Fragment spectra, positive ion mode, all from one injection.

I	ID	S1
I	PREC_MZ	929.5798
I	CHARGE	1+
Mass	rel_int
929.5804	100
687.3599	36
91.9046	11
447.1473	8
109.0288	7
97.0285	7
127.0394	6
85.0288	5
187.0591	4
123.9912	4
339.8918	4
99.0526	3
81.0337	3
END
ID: Small ions: 127.0394 C6H7O3+, 109.0288 C6H5O2+, 85.0288 C4H5O2+. Retention 6.5 min.

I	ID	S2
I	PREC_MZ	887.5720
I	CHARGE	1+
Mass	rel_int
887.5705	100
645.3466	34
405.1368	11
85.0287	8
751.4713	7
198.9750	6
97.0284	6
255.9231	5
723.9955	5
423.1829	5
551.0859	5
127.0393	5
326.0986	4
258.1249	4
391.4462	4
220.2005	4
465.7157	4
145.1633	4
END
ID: Small ions: 127.0393 C6H7O3+, 85.0287 C4H5O2+. Retention 7.7 min.

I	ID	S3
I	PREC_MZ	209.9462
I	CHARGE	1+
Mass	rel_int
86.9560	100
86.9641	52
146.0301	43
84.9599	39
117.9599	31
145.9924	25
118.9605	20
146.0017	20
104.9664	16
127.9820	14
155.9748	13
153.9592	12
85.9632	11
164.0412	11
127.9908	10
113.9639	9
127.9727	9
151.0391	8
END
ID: Likely inorganic or metal-containing ion. Retention 7.8 min.

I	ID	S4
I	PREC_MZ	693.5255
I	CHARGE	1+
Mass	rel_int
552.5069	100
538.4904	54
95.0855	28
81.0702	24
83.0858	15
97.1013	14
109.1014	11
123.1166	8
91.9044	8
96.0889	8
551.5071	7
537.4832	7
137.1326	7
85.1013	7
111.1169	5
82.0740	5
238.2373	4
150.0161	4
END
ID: Ion formula C37H75NO8P+; adduct and structure open. Likely class: Glycerophospholipids. The selected precursor is its M+1 isotope peak. Retention 6.8 min.

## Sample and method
Sample origin: Bacillus subtilis
Acquired on: Q Exactive
Preparation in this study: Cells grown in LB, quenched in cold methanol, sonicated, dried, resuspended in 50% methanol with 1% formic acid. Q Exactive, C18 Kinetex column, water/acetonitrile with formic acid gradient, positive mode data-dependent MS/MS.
Project: Bacillus-Fungus interaction IV
